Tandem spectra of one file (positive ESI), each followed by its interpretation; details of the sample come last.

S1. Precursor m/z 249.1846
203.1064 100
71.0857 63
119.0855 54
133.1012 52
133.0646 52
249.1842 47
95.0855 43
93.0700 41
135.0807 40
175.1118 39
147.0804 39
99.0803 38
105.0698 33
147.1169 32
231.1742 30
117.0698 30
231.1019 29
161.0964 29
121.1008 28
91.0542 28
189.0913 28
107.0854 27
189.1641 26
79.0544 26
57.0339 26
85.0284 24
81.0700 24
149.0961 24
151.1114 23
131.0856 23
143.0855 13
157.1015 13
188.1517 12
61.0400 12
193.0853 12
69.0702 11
The ion is C16H25O2+. Retention time: 212 s.
Peaks:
  m/z 57.0339 C3H5O+
  m/z 69.0702 C5H9+
  m/z 71.0857 C5H11+
  m/z 79.0544 C6H7+
  m/z 81.0700 C6H9+
  m/z 85.0284 C4H5O2+
  m/z 91.0542 C7H7+
  m/z 93.0700 C7H9+
  m/z 95.0855 C7H11+
  m/z 99.0803 C6H11O+
  m/z 105.0698 C8H9+
  m/z 107.0854 C8H11+
  m/z 117.0698 C9H9+
  m/z 119.0855 C9H11+
  m/z 121.1008 C9H13+
  m/z 131.0856 C10H11+
  m/z 133.0646 C9H9O+
  m/z 133.1012 C10H13+
  m/z 135.0807 C9H11O+
  m/z 147.0804 C10H11O+
  m/z 147.1169 C11H15+
  m/z 149.0961 C10H13O+
  m/z 151.1114 C10H15O+ (loss of C6H10O)
  m/z 161.0964 C11H13O+ (loss of C5H12O)
  m/z 175.1118 C12H15O+ (loss of C4H10O)
  m/z 189.1641 C14H21+ (loss of C2H4O2)
  m/z 231.1742 C16H23O+ (loss of H2O)
  m/z 249.1842 C16H25O2+ precursor

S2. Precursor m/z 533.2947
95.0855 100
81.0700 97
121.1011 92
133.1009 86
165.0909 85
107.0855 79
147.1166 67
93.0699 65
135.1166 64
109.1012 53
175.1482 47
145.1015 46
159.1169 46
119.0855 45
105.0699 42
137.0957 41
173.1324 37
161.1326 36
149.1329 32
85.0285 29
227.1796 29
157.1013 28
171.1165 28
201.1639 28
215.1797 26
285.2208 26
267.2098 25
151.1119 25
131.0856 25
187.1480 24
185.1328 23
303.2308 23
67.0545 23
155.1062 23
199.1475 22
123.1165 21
Formula candidates: C26H45O11+ 0.87. Under C26H45O11+: peaks explained: 303.2308 C20H31O2+, 285.2208 C20H29O+, 267.2098 C20H27+, 227.1796 C17H23+, 215.1797 C16H23+, 201.1639 C15H21+, 199.1475 C15H19+, 187.1480 C14H19+, 185.1328 C14H17+, 175.1482 C13H19+, 173.1324 C13H17+, 171.1165 C13H15+, 165.0909 C10H13O2+, 161.1326 C12H17+, 159.1169 C12H15+, 157.1013 C12H13+, 155.1062 C9H15O2+, 151.1119 C10H15O+, 149.1329 C11H17+, 147.1166 C11H15+, 145.1015 C11H13+, 137.0957 C9H13O+, 135.1166 C10H15+, 133.1009 C10H13+, 131.0856 C10H11+, 123.1165 C9H15+, 121.1011 C9H13+, 119.0855 C9H11+, 109.1012 C8H13+, 107.0855 C8H11+, 105.0699 C8H9+, 95.0855 C7H11+, 93.0699 C7H9+, 85.0285 C4H5O2+, 81.0700 C6H9+, 67.0545 C5H7+. Retention time: 214 s.

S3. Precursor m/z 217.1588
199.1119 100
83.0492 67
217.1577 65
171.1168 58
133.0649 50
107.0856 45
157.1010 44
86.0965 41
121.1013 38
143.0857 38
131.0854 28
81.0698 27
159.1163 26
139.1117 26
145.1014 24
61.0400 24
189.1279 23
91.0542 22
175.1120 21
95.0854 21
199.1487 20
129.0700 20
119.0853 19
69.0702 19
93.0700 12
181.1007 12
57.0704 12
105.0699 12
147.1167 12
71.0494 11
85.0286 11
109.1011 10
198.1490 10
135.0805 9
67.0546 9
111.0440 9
Mass differences fit C2H4 to 189.1279, C3H6 to 175.1120, C2H6O to 171.1168, C6H6 to 139.1117. Fragments with one fitting formula: 171.1168 C13H15+, 159.1163 C12H15+, 157.1010 C12H13+, 147.1167 C11H15+, 145.1014 C11H13+, 143.0857 C11H11+, 139.1117 C9H15O+, 135.0805 C9H11O+, 131.0854 C10H11+, 129.0700 C10H9+, 121.1013 C9H13+, 119.0853 C9H11+, 109.1011 C8H13+, 107.0856 C8H11+, 105.0699 C8H9+, 95.0854 C7H11+, 93.0700 C7H9+, 91.0542 C7H7+, 83.0492 C5H7O+, 81.0698 C6H9+, 71.0494 C4H7O+, 69.0702 C5H9+, 67.0546 C5H7+, 57.0704 C4H9+. Retention time: 215 s.

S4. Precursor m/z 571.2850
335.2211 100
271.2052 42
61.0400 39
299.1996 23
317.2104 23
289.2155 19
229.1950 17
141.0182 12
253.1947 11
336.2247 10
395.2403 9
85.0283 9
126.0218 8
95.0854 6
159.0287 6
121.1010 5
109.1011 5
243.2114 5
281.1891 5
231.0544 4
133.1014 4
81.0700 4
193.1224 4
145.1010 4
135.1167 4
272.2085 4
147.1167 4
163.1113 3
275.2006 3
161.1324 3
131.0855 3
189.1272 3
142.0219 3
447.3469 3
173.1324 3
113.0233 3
Fragments with one fitting formula: 141.0182 C6H5O4+, 121.1010 C9H13+, 95.0854 C7H11+, 85.0283 C4H5O2+. Formula candidates: C27H43N2O11+ 0.32. Retention time: 219 s.

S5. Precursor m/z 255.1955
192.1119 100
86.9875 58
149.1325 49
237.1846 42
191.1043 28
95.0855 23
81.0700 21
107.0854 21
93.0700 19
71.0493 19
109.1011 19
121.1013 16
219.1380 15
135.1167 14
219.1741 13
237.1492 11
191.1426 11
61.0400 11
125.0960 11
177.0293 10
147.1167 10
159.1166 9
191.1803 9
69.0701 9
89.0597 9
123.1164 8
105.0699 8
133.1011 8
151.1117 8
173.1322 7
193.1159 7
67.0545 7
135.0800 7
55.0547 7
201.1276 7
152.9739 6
The ion is C15H27O3+. Retention time: 221 s.
Peaks:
  m/z 55.0547 C4H7+
  m/z 67.0545 C5H7+
  m/z 69.0701 C5H9+
  m/z 71.0493 C4H7O+
  m/z 81.0700 C6H9+
  m/z 93.0700 C7H9+
  m/z 95.0855 C7H11+
  m/z 105.0699 C8H9+
  m/z 107.0854 C8H11+
  m/z 109.1011 C8H13+
  m/z 121.1013 C9H13+
  m/z 123.1164 C9H15+
  m/z 125.0960 C8H13O+
  m/z 133.1011 C10H13+
  m/z 135.0800 C9H11O+
  m/z 135.1167 C10H15+
  m/z 149.1325 C11H17+
  m/z 151.1117 C10H15O+
  m/z 159.1166 C12H15+ (loss of C3H12O3)
  m/z 173.1322 C13H17+ (loss of C2H10O3)
  m/z 191.1426 C13H19O+ (loss of C2H8O2)
  m/z 191.1803 C14H23+ (loss of CH2O2 + H2O)
  m/z 219.1741 C15H23O+ (loss of 2 H2O)
  m/z 237.1846 C15H25O2+ (loss of H2O)
Chance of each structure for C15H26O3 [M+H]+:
  CC(=O)C1CC2(O)C(C(C)C)CCC2(C)CC1O: 0.05
  3,4-Dihydroxydihydroagarofuran, CC1(C)OC23CC1CCC2(C)CCC(O)C3(C)O: 0.05
  none of these: 0.90

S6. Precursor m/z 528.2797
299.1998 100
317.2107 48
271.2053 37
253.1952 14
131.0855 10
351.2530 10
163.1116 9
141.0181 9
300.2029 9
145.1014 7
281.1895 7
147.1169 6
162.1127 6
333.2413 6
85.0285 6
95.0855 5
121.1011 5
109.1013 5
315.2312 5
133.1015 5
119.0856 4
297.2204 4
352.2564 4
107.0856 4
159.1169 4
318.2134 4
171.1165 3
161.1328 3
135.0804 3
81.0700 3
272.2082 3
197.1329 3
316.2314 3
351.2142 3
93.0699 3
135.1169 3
Likely formula C26H38O10 ([M+NH4]+, ion C26H42NO10+). Retention time: 228 s.
Peaks:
  m/z 85.0285 C4H5O2+
  m/z 95.0855 C7H11+
  m/z 107.0856 C8H11+
  m/z 109.1013 C8H13+
  m/z 119.0856 C9H11+
  m/z 121.1011 C9H13+
  m/z 131.0855 C10H11+
  m/z 133.1015 C10H13+
  m/z 141.0181 C6H5O4+
  m/z 145.1014 C11H13+
  m/z 147.1169 C11H15+
  m/z 162.1127 C7H16NO3+
  m/z 163.1116 C11H15O+
  m/z 253.1952 C19H25+
  m/z 271.2053 C19H27O+
  m/z 281.1895 C20H25O+
  m/z 297.2204 C21H29O+
  m/z 299.1998 C20H27O2+
  m/z 315.2312 C21H31O2+
  m/z 317.2107 C20H29O3+
  m/z 333.2413 C21H33O3+
  m/z 351.2530 C21H35O4+

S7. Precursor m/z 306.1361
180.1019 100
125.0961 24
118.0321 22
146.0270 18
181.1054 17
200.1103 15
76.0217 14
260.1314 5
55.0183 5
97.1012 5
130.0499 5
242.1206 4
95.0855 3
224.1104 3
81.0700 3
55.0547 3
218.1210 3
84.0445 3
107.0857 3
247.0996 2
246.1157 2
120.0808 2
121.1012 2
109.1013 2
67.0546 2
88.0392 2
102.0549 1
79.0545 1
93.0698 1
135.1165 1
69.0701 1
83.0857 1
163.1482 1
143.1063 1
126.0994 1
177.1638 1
Likely formula C13H23NO5S ([M+H]+, ion C13H24NO5S+). Class: Carboxylic acids and derivatives. This scan alone may not settle the call. Retention time: 234 s.
Peaks:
  m/z 55.0183 C3H3O+
  m/z 76.0217 C2H6NS+
  m/z 97.1012 C7H13+
  m/z 118.0321 C4H8NOS+
  m/z 125.0961 C8H13O+
  m/z 130.0499 C5H8NO3+
  m/z 146.0270 C5H8NO2S+
  m/z 180.1019 C10H14NO2+
  m/z 200.1103 C10H18NOS+
  m/z 260.1314 C12H22NO3S+ (loss of CH2O2)

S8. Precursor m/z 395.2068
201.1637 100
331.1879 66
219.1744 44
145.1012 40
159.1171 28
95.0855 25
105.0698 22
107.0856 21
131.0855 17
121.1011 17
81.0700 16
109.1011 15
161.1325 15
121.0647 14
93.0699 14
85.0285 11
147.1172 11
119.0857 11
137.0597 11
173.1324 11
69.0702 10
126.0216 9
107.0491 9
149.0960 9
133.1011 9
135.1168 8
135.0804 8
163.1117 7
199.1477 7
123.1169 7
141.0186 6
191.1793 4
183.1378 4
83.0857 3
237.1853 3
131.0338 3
Ion formula probably C21H31O7+. Retention time: 238 s.
Peaks:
  m/z 69.0702 C5H9+
  m/z 81.0700 C6H9+
  m/z 85.0285 C4H5O2+
  m/z 93.0699 C7H9+
  m/z 95.0855 C7H11+
  m/z 105.0698 C8H9+
  m/z 107.0491 C7H7O+
  m/z 107.0856 C8H11+
  m/z 109.1011 C8H13+
  m/z 119.0857 C9H11+
  m/z 121.0647 C8H9O+
  m/z 121.1011 C9H13+
  m/z 123.1169 C9H15+
  m/z 131.0855 C10H11+
  m/z 133.1011 C10H13+
  m/z 135.0804 C9H11O+
  m/z 135.1168 C10H15+
  m/z 137.0597 C8H9O2+
  m/z 141.0186 C6H5O4+
  m/z 145.1012 C11H13+
  m/z 147.1172 C11H15+
  m/z 149.0960 C10H13O+
  m/z 159.1171 C12H15+
  m/z 161.1325 C12H17+
  m/z 163.1117 C11H15O+
  m/z 173.1324 C13H17+
  m/z 199.1477 C15H19+
  m/z 201.1637 C15H21+
  m/z 219.1744 C15H23O+

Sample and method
Sample origin: Homo sapiens
Acquired on: Q Exactive
This injection: method: C18 RP-UHPLC, positive mode, Q Exactive; material: urine
Dataset: IIN - Seed Urine Data
